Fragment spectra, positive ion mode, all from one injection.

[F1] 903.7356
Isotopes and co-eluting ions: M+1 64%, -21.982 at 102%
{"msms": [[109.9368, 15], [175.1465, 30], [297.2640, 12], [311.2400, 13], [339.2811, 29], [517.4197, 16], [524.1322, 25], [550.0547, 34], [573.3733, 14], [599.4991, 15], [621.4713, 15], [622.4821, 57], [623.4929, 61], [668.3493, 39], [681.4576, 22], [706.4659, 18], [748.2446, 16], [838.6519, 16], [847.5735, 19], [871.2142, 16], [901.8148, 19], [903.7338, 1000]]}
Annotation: Ion formula probably C57H100NaO6+. This ion alone may not settle the call. Observed at 9.9 min. Energy setting: 10.

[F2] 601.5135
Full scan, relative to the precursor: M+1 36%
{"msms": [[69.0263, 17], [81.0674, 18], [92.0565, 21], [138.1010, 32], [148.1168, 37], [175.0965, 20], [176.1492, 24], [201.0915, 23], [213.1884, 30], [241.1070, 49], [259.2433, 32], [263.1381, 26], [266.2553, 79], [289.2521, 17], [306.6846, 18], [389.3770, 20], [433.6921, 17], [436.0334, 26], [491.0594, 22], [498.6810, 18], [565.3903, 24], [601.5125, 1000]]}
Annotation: Ion formula probably C39H69O4+. A better scan would help confirm this. Observed at 9.9 min. Energy setting: 10.

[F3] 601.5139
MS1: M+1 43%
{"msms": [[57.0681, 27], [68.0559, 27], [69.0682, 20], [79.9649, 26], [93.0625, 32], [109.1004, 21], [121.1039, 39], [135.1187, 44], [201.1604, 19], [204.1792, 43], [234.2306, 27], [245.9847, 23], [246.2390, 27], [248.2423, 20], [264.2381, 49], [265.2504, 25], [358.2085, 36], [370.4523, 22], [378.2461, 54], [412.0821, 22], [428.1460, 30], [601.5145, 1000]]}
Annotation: Ion formula probably C39H69O4+. A better scan would help confirm this. Observed at 10.0 min. Energy setting: 10.

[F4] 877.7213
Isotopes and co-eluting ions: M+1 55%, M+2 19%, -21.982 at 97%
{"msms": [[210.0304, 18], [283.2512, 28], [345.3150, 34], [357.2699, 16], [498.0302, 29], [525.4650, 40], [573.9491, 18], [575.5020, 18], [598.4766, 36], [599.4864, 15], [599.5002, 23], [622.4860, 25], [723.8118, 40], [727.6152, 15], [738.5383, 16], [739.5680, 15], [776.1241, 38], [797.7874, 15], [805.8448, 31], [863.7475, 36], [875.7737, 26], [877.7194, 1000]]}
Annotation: Ion formula probably C55H98NaO6+. This ion alone may not settle the call. Observed at 10.0 min. Energy setting: 10.

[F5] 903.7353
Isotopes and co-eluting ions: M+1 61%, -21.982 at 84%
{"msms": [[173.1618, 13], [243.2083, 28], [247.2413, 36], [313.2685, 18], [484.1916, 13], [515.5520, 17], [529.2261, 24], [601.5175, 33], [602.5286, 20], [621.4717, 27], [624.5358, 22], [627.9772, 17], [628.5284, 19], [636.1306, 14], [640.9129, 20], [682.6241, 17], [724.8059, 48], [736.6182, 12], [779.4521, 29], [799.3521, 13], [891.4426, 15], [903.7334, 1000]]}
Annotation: Ion formula C57H100NaO6+; adduct and structure open. This ion alone may not settle the call. Observed at 9.9 min. Energy setting: 10.

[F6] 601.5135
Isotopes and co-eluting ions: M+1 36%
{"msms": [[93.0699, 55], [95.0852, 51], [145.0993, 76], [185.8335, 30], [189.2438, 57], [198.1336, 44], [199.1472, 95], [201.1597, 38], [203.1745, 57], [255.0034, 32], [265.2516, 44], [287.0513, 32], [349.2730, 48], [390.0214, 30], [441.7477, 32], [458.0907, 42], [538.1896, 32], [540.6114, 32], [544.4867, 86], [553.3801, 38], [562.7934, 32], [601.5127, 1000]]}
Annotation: Ion formula probably C39H69O4+. A better scan would help confirm this. Observed at 10.0 min. Energy setting: 10.

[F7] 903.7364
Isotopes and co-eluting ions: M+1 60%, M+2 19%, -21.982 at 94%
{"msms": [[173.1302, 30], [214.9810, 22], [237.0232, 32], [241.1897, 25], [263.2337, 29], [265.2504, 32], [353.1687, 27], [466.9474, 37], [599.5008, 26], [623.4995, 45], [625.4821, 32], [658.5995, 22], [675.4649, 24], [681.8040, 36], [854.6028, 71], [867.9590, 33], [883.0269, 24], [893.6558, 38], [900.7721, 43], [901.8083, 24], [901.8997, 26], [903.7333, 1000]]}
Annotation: Ion formula C57H100NaO6+; adduct and structure open. This ion alone may not settle the call. Observed at 10.0 min. Energy setting: 10.

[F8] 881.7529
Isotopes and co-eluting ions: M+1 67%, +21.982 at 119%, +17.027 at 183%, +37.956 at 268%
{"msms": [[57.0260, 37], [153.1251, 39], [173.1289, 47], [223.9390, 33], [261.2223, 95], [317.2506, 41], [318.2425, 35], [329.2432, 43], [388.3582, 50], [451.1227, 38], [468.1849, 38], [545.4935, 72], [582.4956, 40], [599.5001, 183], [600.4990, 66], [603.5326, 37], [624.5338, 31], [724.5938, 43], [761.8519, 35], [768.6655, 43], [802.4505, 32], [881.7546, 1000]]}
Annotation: Ion formula probably C57H101O6+. Observed at 9.9 min. Energy setting: 10.

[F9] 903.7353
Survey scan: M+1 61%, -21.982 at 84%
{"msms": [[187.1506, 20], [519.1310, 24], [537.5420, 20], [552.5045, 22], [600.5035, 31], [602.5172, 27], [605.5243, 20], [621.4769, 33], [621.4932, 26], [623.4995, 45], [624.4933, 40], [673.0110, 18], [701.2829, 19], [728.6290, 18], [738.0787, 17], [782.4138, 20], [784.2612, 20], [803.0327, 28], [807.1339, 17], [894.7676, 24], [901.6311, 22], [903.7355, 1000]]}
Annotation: Ion formula probably C57H100NaO6+. This ion alone may not settle the call. Observed at 9.9 min. Energy setting: 10.

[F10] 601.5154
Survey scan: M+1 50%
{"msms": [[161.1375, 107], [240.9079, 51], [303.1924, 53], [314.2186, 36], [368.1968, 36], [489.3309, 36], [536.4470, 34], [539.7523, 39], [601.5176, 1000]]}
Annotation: Ion formula probably C39H69O4+. A better scan would help confirm this. Observed at 9.9 min. Energy setting: 10.

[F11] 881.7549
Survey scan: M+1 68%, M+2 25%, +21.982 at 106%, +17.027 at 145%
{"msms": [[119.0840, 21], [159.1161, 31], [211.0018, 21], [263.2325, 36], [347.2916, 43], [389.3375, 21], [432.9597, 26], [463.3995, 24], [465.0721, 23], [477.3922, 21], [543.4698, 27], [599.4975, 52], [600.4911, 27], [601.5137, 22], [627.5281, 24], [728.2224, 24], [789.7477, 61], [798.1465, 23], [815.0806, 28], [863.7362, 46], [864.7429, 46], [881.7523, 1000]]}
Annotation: Ion formula probably C57H101O6+. Observed at 10.0 min. Energy setting: 10.

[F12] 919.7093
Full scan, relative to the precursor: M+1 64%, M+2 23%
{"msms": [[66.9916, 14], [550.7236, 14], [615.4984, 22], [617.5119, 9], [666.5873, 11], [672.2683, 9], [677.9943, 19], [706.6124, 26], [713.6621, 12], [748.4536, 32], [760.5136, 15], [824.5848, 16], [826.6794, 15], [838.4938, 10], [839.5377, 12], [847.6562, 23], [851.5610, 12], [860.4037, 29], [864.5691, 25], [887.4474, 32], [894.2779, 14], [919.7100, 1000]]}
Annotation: Ion formula probably C57H100KO6+. This ion alone may not settle the call. Observed at 9.9 min. Energy setting: 10.

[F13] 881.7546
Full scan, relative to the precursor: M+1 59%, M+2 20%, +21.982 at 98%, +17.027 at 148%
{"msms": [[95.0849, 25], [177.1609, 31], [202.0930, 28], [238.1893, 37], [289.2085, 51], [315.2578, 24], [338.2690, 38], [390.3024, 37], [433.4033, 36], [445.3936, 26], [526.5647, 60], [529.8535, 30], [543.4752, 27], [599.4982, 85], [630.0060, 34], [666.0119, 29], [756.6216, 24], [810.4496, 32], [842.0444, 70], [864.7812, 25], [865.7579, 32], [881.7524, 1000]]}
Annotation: Ion formula probably C57H101O6+. Observed at 9.9 min. Energy setting: 10.

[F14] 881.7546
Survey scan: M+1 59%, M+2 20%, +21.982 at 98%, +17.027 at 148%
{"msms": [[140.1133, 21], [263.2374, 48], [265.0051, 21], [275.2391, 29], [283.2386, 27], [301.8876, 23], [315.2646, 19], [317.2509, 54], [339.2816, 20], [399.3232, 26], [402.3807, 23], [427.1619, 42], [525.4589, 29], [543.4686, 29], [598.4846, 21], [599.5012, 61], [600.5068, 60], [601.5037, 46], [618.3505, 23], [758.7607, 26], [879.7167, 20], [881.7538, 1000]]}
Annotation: Ion formula probably C57H101O6+. Observed at 10.0 min. Energy setting: 10.

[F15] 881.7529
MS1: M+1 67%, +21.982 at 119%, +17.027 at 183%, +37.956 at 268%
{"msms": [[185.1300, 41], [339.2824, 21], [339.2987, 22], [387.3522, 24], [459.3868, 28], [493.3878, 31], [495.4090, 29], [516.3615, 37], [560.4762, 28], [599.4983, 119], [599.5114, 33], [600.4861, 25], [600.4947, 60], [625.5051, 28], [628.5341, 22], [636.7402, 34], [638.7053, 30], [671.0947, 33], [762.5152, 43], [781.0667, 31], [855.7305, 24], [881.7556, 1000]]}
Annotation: Ion formula probably C57H101O6+. Observed at 9.9 min. Energy setting: 10.

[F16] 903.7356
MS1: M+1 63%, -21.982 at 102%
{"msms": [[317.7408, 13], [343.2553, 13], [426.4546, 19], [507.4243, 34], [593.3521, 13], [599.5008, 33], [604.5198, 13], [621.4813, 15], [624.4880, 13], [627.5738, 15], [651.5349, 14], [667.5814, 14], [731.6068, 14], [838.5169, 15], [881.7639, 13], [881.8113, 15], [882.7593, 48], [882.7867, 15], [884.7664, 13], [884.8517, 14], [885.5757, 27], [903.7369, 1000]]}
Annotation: Ion formula C57H100NaO6+; adduct and structure open. This ion alone may not settle the call. Observed at 9.9 min. Energy setting: 10.

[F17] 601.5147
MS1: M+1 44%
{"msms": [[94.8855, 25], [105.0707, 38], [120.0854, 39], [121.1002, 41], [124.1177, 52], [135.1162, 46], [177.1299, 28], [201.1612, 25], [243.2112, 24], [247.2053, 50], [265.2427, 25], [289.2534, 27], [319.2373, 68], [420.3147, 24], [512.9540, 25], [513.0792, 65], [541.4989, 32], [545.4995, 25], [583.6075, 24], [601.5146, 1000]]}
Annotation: Ion formula probably C39H69O4+. Observed at 9.9 min. Energy setting: 10.

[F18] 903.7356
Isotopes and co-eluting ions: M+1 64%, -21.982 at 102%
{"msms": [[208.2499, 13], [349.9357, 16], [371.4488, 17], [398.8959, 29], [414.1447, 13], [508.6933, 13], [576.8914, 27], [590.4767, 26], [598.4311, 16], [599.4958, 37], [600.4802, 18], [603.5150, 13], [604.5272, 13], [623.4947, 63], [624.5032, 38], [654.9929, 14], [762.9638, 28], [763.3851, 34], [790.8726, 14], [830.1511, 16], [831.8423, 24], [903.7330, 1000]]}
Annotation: Ion formula probably C57H100NaO6+. This ion alone may not settle the call. Observed at 9.9 min. Energy setting: 10.

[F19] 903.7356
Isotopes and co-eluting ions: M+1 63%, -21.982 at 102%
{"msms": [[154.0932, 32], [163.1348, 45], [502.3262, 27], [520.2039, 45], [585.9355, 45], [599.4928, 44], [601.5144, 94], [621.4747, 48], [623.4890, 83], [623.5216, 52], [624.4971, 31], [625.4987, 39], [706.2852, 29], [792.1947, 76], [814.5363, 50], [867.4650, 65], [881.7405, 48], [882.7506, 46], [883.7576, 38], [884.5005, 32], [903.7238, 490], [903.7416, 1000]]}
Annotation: Ion formula C57H100NaO6+; adduct and structure open. This ion alone may not settle the call. Observed at 10.0 min. Energy setting: 10.

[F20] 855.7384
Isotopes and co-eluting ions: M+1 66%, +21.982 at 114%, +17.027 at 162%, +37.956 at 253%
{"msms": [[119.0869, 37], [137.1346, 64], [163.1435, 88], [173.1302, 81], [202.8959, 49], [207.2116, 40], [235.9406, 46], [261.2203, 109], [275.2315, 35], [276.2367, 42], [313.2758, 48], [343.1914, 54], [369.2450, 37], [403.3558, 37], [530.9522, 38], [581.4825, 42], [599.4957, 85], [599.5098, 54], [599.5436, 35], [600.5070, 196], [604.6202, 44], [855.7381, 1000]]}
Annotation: Ion formula probably C55H99O6+. Observed at 9.9 min. Energy setting: 10.

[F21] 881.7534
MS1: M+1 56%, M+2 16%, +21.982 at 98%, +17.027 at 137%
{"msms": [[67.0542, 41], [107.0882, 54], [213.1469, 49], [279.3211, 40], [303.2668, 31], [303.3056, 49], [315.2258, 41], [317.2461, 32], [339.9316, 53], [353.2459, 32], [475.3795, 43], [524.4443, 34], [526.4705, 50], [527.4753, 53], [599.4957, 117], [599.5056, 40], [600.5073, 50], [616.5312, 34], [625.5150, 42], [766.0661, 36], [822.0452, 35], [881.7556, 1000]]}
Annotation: Ion formula probably C57H101O6+. Observed at 9.9 min. Energy setting: 10.

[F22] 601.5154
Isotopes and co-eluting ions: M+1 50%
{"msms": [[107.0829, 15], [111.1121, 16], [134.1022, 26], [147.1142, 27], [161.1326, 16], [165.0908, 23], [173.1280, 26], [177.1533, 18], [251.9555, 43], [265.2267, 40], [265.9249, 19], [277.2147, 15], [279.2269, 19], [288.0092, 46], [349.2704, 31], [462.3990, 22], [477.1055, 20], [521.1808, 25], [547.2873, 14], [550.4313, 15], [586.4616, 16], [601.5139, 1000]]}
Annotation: Ion formula probably C39H69O4+. A better scan would help confirm this. Observed at 9.9 min. Energy setting: 10.

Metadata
Acquired on: Waters SYNAPT G2-S
